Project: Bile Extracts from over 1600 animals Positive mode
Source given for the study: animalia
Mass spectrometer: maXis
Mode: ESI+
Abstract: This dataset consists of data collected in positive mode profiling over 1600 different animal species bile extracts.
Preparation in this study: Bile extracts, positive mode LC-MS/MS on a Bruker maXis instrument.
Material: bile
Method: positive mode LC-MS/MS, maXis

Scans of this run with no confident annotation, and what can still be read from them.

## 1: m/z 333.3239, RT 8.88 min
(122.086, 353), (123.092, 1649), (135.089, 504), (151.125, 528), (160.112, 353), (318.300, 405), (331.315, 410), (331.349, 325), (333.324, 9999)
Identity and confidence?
Best ion formula, uncertain: C22H41N2+. (p = 0.74).
Annotated peaks: 333.324 C22H41N2+ precursor; 160.112 C11H14N+; 123.092 C7H11N2+

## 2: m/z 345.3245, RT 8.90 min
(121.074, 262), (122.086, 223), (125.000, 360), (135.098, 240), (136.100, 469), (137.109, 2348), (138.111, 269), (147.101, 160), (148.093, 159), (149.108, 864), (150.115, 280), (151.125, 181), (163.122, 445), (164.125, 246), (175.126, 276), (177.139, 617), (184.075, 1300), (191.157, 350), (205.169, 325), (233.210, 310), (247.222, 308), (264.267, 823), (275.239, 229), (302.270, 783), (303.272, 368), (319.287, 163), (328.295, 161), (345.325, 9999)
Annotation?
Fragments with one fitting formula: 137.109 C8H13N2+. Candidate ion formulas, none certain: C18H41N4O2+ (score 0.24, explains 69%). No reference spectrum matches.

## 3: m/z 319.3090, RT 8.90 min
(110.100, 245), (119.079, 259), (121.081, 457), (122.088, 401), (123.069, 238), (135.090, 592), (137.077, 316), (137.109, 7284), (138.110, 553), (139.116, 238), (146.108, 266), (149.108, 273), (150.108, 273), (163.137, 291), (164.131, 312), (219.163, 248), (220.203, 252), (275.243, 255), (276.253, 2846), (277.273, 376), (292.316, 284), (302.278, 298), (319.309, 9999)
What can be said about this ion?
Best ion formula, uncertain: C21H39N2+. A better scan would help confirm this. (p = 0.69).
Annotated peaks: 319.309 C21H39N2+ precursor; 137.109 C8H13N2+; 135.090 C8H11N2+

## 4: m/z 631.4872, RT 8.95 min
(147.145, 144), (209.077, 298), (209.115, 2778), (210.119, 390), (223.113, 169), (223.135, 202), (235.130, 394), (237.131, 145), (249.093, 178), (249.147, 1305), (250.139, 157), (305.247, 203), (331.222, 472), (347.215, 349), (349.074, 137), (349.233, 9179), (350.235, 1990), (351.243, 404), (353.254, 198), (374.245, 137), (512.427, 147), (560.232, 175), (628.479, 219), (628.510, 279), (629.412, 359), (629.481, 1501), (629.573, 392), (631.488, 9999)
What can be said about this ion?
C37H68NaO6+; most likely C37H68O6 as [M+Na]+. No structure assigned. (p = 0.72).
Annotated peaks: 631.488 C37H68NaO6+ precursor; 349.233 C19H34NaO4+; 331.222 C19H32NaO3+; 235.130 C12H20NaO3+; 209.115 C10H18NaO3+

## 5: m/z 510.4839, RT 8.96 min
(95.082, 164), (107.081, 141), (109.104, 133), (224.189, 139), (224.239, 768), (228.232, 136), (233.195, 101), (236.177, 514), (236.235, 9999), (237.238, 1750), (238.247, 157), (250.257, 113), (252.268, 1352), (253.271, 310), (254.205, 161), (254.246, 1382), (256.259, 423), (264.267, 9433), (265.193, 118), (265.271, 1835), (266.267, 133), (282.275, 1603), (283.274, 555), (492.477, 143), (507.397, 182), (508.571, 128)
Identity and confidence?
The ion is C32H64NO3+. A better scan would help confirm this.

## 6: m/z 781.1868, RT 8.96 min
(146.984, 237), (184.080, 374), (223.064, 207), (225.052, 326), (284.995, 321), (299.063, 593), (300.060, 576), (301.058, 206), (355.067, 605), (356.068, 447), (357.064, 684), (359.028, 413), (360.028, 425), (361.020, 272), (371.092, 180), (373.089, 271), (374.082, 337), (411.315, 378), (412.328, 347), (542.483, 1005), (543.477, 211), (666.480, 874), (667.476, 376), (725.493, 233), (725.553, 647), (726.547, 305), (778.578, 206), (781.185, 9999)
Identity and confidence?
Reads as siloxane background ion. A better scan would help confirm this. (p = 0.93)

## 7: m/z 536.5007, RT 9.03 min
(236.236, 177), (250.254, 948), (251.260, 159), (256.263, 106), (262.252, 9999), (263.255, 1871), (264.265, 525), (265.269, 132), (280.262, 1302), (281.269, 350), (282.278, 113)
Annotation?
A weak lead: Cer 34:2;O2, C34H65NO3, [M+H]+. (p = 0.54).
Annotated peaks: 280.262 C18H34NO+; 262.252 C18H32N+; 250.254 C17H32N+

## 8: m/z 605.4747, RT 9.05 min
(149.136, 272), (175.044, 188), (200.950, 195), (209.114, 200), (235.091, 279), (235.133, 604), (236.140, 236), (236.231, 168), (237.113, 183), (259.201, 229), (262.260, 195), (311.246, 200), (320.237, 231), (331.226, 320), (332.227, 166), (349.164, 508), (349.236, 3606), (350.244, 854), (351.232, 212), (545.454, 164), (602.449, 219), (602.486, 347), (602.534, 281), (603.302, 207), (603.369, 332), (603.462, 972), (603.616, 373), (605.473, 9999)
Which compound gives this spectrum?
Best ion formula, uncertain: C37H65O6+. (p = 0.67).
Annotated peaks: 605.473 C37H65O6+ precursor; 545.454 C35H61O4+; 349.236 C21H33O4+; 331.226 C21H31O3+; 237.113 C13H17O4+; 235.133 C14H19O3+

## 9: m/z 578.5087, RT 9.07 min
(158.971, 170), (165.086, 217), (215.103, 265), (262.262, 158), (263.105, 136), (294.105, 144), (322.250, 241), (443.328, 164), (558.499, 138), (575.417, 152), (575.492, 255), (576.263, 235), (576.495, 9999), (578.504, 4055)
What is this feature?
Best ion formula, uncertain: C34H69NNaO4+. Another ion of the same compound would help confirm this.

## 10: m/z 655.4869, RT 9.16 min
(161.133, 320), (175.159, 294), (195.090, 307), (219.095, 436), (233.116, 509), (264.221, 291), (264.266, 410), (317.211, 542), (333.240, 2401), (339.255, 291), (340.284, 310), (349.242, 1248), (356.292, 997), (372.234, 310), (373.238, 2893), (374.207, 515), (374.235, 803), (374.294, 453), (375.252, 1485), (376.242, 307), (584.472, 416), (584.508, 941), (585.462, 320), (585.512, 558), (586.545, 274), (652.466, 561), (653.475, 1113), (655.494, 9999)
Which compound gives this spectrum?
Best ion formula, uncertain: C39H68NaO6+.
Annotated peaks: 655.494 C39H68NaO6+ precursor; 349.242 C21H33O4+; 161.133 C12H17+

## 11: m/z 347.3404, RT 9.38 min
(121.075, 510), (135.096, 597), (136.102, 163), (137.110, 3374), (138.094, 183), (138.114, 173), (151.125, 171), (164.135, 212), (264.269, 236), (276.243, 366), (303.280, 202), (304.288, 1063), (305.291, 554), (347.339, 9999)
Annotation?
Fragments with one fitting formula: 151.125 C9H15N2+, 137.110 C8H13N2+. Candidate ion formulas, none certain: C23H43N2+ (score 0.47, explains 61%). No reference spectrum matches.

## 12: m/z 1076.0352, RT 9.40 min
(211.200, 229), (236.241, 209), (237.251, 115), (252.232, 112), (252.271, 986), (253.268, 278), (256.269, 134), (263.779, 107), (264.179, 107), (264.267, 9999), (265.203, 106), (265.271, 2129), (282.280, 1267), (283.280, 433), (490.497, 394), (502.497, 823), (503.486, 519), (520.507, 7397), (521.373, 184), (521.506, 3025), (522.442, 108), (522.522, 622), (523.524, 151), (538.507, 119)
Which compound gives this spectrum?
The ion is C68H135N2O6+. Much of the strong signal is not assigned to this ion.

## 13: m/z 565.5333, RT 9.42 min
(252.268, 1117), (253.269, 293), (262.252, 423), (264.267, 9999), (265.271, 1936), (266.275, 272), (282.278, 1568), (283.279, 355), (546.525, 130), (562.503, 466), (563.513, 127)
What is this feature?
Candidate ion formulas, none certain: C35H69N2O3+ (score 0.16, explains 73%). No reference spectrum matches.

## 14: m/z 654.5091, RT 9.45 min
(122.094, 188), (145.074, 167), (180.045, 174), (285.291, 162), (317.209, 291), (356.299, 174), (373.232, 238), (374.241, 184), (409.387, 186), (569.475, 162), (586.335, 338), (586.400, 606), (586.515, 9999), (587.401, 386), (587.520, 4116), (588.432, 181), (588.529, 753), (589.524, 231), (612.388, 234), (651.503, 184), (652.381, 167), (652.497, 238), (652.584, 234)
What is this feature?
Reads as inorganic or metal-containing ion. (p = 0.80)

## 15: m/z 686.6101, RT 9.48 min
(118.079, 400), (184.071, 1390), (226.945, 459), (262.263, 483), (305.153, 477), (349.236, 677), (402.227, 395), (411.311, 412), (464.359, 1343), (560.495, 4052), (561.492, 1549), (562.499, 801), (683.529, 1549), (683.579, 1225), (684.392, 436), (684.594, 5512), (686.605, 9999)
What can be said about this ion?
Reads as inorganic or metal-containing ion. A better scan would help confirm this. (p = 0.70)

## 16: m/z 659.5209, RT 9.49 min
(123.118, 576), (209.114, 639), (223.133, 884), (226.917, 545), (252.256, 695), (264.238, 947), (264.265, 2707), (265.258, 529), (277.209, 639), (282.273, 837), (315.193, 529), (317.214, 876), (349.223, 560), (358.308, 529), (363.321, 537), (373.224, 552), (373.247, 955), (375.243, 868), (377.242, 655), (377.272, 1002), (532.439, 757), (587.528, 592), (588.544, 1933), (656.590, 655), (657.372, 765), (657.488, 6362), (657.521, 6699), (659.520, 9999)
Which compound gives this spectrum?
Best ion formula, uncertain: C39H72NaO6+. A better scan would help confirm this.

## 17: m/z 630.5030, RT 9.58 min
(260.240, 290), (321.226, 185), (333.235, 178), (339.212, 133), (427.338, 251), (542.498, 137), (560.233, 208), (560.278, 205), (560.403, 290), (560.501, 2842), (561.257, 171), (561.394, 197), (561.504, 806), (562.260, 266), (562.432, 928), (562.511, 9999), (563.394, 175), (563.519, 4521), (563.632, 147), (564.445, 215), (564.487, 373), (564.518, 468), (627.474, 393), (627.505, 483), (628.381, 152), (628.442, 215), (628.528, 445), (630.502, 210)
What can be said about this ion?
Reads as inorganic or metal-containing ion. (p = 0.80)

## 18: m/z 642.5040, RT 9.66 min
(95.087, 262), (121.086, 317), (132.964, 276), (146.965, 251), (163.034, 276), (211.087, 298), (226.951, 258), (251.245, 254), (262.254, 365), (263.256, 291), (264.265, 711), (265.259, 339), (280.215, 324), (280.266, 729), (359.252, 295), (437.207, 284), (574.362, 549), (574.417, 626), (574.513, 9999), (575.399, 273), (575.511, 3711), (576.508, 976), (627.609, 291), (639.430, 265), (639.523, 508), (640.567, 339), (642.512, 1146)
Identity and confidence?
Reads as inorganic or metal-containing ion. (p = 0.80)

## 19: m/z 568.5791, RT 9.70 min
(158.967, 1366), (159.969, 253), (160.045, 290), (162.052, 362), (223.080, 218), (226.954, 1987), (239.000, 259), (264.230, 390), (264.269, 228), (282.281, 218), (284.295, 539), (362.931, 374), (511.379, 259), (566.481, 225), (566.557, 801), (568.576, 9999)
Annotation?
Reads as inorganic or metal-containing ion. (p = 0.80)
